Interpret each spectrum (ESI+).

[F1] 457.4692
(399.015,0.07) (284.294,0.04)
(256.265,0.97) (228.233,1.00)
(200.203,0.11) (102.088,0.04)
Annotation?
Candidate ion formulas, none certain: C28H61N2O2+ (73% of fragment height). Retention time: 103 s.

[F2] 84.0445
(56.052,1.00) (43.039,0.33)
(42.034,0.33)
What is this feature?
Ion formula C4H6NO+; adduct and structure open. Possibly formed in the source. The spectrum may be mixed. Retention time: 95 s.

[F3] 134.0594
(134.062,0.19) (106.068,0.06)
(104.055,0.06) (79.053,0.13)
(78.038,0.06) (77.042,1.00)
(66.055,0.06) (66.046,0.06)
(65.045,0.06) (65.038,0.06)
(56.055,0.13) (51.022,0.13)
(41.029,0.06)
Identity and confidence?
Ion formula C8H8NO+; adduct and structure open. Another ion of the same compound would help confirm this. Much of the strong signal is not assigned to this ion. Retention time: 99 s.

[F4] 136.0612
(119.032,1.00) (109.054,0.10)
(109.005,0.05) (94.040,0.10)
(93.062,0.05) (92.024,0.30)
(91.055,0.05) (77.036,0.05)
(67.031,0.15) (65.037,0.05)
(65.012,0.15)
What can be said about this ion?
Ion formula C5H6N5+; adduct and structure open. This scan alone may not settle the call. Retention time: 99 s.

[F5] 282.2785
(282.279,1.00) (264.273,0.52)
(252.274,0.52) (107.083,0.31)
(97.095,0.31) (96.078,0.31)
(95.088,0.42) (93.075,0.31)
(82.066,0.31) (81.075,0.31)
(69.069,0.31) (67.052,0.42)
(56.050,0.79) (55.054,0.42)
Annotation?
Ion formula C18H36NO+; adduct and structure open. Much of the strong signal is not assigned to this ion. Retention time: 111 s.

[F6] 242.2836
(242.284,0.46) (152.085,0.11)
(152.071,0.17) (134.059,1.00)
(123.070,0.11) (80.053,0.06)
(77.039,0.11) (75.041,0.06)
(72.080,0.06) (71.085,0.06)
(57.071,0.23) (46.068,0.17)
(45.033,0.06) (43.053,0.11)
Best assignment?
Ion formula C16H36N+; adduct and structure open. This scan alone may not settle the call. Much of the strong signal is not assigned to this ion. Retention time: 104 s.

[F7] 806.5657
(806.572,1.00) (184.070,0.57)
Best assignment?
Ion formula C46H81NO8P+; adduct and structure open. This scan alone may not settle the call. Retention time: 113 s.

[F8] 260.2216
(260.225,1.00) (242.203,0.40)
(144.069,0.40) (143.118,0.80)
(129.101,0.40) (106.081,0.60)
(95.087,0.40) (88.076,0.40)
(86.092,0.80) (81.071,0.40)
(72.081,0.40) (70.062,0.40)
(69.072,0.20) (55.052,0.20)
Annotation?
Small ions: 88.076 C4H10NO+, 72.081 C4H10N+. The spectrum may be mixed. Retention time: 100 s.

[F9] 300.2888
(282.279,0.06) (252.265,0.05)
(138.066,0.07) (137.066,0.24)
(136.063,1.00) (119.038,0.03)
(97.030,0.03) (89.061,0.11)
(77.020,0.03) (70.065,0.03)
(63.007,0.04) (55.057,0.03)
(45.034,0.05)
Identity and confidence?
Tentative composition C18H38NO2+. Much of the strong signal is not assigned to this ion. The spectrum may be mixed. Retention time: 104 s.

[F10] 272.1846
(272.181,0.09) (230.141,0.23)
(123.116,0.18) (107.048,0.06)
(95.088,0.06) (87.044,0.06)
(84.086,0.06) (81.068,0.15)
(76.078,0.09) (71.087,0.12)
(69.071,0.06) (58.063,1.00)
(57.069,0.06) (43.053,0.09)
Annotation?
Tentative composition C14H26NO4+. Much of the strong signal is not assigned to this ion. The spectrum may be mixed. Retention time: 106 s.

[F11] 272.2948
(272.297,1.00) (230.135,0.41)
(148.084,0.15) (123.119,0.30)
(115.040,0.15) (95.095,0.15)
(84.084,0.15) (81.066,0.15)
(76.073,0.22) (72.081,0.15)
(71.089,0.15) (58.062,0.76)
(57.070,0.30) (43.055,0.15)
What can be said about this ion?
Small ions: 72.081 C4H10N+, 57.070 C4H9+, 43.055 C3H7+. The spectrum may be mixed. Retention time: 100 s.

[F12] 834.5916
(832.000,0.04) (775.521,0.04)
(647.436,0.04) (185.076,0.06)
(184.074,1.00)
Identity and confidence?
Probably PC 36:2;O3, C44H84NO11P, as [M+H]+. Confidence 0.74. Retention time: 107 s.

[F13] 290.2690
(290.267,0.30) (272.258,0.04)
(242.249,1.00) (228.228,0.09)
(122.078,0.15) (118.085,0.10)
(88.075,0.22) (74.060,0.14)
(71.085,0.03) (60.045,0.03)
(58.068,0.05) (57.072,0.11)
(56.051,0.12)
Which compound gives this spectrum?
Tentatively N,N-bis(2-hydroxyethyl)dodecan-1-amine oxide, CCCCCCCCCCCC[N+]([O-])(CCO)CCO or a related isomer (C16H35NO3, [M+H]+). Likely class: Organonitrogen compounds. Confidence 0.51. Retention time: 99 s.
Assigned peaks: 74.060 C3H8NO+; 88.075 C4H10NO+; 118.085 C5H12NO2+ (C11H24O lost); 242.249 C15H32NO+ (CH4O2 lost); 272.258 C16H34NO2+ (H2O lost); 290.267 C16H36NO3+ precursor
Ranked candidates for C16H35NO3 [M+H]+: N,N-bis(2-hydroxyethyl)dodecan-1-amine oxide, CCCCCCCCCCCC[N+]([O-])(CCO)CCO 0.41; something else 0.59

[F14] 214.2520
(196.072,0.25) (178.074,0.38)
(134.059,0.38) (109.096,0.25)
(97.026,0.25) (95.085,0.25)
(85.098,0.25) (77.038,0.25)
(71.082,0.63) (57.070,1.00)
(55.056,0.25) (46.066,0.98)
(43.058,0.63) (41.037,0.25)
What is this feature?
Small ions: 57.070 C4H9+, 46.066 C2H8N+. Retention time: 109 s.

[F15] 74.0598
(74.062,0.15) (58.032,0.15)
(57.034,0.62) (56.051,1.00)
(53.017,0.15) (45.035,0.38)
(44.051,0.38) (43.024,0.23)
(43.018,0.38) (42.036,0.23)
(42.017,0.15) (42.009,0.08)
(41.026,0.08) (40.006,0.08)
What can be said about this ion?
Ion formula C3H8NO+; adduct and structure open. Retention time: 108 s.

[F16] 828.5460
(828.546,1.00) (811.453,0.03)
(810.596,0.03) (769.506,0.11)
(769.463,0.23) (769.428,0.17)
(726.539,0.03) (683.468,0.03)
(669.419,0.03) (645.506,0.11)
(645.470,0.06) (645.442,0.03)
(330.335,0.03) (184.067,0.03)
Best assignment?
Tentative composition C46H80NNaO8P+. Another ion of the same compound would help confirm this. Retention time: 106 s.

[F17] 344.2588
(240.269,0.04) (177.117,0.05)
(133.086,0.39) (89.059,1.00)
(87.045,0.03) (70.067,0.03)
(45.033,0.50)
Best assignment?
Small ions: 89.059 C4H9O2+, 45.033 C2H5O+. Possible markers: 89.059 (polyethylene glycol unit). The spectrum may be mixed. Retention time: 102 s.

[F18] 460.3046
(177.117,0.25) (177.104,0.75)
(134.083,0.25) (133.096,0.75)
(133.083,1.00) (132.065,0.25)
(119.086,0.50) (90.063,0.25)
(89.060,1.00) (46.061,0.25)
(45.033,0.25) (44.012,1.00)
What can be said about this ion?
Small ions: 132.065 C5H10NO3+, 119.086 C9H11+, 89.060 C4H9O2+, 45.033 C2H5O+. Possible markers: 89.060 (polyethylene glycol unit). Retention time: 98 s.

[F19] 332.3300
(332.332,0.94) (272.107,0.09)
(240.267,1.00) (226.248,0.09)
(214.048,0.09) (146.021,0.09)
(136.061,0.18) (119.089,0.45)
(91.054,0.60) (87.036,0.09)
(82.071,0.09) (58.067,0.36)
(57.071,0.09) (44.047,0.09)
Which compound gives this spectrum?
Tentatively Benzyl-dimethyl-tetradecylammonium, CCCCCCCCCCCCCC[N+](C)(C)Cc1ccccc1 or a related isomer (C23H42N, [M]+). Likely class: Benzene and substituted derivatives. Confidence 0.58. Retention time: 113 s.
Assigned peaks: 57.071 C4H9+; 91.054 C7H7+; 240.267 C16H34N+ (C7H8 lost); 332.332 C23H42N+ precursor
Ranked candidates for C23H42N [M]+: Benzyl-dimethyl-tetradecylammonium, CCCCCCCCCCCCCC[N+](C)(C)Cc1ccccc1 0.58; something else 0.42

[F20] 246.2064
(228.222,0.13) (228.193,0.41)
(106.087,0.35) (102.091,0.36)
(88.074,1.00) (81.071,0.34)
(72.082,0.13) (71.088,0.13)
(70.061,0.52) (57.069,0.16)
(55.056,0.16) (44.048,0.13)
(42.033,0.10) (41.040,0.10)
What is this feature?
Ion formula C13H28NO3+; adduct and structure open. This scan alone may not settle the call. The spectrum may be mixed. Retention time: 107 s.

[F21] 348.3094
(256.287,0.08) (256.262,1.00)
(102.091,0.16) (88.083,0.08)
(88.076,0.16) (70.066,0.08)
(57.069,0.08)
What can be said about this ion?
Candidate ion formulas, none certain: C19H42NO4+ (81% of fragment height). Under C19H42NO4+: fragments: 256.262 C16H34NO+, 57.069 C4H9+. Retention time: 111 s.

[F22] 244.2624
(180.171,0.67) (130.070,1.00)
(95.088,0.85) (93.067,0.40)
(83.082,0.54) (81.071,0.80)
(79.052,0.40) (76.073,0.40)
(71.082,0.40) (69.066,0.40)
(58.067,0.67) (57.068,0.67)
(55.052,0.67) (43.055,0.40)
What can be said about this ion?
Small ions: 43.055 C3H7+. Retention time: 108 s.

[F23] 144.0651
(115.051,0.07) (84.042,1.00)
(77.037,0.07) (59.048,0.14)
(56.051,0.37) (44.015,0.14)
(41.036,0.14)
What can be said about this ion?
Ion formula C6H10NO3+; adduct and structure open. This scan alone may not settle the call. Much of the strong signal is not assigned to this ion. Retention time: 99 s.

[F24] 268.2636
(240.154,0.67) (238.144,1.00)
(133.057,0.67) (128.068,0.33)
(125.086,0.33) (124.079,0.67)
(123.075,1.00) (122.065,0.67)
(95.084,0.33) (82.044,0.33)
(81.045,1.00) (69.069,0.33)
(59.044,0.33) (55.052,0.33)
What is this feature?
Tentative composition C17H34NO+. Another ion of the same compound would help confirm this. Much of the strong signal is not assigned to this ion. The spectrum may be mixed. Retention time: 111 s.

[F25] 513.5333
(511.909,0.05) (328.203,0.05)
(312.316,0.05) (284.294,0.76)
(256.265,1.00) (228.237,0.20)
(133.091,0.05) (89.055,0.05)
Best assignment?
Candidate ion formulas, none certain: C32H69N2O2+ (55% of fragment height). Retention time: 98 s.

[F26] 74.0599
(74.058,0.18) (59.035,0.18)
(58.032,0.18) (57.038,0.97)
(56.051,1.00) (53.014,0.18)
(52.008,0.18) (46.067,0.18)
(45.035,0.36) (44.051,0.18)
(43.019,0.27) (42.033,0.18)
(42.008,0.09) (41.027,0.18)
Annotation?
Ion C3H8NO+, likely [M+H]+ of C3H7NO; structure open. Much of the strong signal is not assigned to this ion. Retention time: 110 s.

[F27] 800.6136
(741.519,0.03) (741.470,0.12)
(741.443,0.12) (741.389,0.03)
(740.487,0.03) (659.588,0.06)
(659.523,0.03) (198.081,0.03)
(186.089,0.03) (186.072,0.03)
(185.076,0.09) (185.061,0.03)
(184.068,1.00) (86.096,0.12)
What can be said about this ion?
Ion formula C45H87NO8P+; adduct and structure open. Retention time: 114 s.

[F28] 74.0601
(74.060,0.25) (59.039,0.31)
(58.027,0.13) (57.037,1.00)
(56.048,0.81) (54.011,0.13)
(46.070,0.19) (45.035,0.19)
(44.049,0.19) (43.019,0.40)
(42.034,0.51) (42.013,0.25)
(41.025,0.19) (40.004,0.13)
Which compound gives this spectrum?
Ion C3H8NO+, likely [M+H]+ of C3H7NO; structure open. Retention time: 104 s.

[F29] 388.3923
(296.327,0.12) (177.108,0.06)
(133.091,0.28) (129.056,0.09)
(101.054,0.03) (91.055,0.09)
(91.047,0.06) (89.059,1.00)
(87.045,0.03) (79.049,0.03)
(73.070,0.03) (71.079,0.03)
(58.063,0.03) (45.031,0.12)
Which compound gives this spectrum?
Small ions: 91.055 C7H7+, 89.059 C4H9O2+. Possible markers: 89.059 (polyethylene glycol unit). The spectrum may be mixed. Retention time: 110 s.

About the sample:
Sample origin: Homo sapiens
MS platform: ABI Sciex 6600 TripleTOF
Sample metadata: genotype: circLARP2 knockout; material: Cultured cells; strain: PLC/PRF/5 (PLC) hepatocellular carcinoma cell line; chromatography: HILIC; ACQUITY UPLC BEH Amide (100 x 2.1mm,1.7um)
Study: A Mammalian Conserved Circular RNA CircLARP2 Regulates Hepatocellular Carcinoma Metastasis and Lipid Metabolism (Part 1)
